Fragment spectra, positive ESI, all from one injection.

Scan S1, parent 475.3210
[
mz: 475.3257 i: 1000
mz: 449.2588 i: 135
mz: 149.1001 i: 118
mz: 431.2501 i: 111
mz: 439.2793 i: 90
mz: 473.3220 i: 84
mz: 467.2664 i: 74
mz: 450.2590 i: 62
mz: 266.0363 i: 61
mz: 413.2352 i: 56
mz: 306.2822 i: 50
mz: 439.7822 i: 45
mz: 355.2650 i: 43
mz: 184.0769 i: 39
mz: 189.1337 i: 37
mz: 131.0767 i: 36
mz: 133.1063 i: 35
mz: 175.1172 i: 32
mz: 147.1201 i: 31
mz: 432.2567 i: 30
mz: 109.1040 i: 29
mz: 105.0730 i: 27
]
No annotation. Retention time: 380 s.

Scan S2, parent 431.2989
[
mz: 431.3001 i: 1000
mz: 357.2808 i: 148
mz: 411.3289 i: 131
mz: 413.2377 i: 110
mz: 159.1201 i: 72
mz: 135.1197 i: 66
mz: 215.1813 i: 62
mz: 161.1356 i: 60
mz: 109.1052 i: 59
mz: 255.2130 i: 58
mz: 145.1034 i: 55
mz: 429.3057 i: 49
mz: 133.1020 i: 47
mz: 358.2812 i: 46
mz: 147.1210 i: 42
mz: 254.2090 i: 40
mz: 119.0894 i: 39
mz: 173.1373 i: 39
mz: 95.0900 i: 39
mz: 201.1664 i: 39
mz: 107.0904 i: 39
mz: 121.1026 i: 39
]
Not annotated. Retention time: 380 s.

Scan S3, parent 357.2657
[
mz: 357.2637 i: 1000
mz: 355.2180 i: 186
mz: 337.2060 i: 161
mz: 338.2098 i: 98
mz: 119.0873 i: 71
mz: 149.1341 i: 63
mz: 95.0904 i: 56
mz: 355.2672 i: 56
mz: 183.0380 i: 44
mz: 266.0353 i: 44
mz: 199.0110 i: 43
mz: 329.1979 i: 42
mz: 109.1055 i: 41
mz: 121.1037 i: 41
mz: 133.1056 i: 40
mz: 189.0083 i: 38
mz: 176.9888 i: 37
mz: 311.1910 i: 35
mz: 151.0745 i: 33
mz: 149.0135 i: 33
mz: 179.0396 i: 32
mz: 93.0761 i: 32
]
Not annotated. Retention time: 405 s.

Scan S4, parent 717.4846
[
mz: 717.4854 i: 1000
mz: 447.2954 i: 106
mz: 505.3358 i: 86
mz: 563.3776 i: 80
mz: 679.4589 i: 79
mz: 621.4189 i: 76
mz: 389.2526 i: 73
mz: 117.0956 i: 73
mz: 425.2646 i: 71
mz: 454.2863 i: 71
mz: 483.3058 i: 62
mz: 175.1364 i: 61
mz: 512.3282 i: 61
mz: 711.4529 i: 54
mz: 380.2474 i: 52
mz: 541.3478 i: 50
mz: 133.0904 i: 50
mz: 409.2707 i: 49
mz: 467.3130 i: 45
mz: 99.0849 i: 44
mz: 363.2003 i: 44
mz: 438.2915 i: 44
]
Ion formula probably C36H70NaO12+. The call may need more than this one scan. Retention time: 610 s.

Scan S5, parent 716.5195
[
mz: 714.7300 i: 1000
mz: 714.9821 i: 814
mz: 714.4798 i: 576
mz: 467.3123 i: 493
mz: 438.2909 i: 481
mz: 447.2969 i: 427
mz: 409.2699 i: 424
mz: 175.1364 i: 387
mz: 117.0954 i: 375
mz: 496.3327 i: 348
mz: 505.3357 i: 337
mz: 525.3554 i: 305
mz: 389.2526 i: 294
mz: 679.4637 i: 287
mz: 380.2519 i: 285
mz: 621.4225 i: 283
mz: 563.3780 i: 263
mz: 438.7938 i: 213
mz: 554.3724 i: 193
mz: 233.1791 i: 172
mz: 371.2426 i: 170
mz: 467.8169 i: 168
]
Ion formula probably C35H74NO13+. The call may need more than this one scan. Retention time: 704 s.

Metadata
Sample origin: Mus musculus
MS platform: impact
Method: LC-MS C18 positive ESI, maXis Impact
Material: feces
Health: Chagas disease (infected)
Latitude and longitude as deposited: 32.84 N, 117.26 W
Time: day 28 post-infection
Extract: 50% methanol
Infection phase: post
Treatment: Trypanosoma cruzi infection (CL+Luc)
Keywords: Chagas, fecal, Trypanosoma cruzi
Accession: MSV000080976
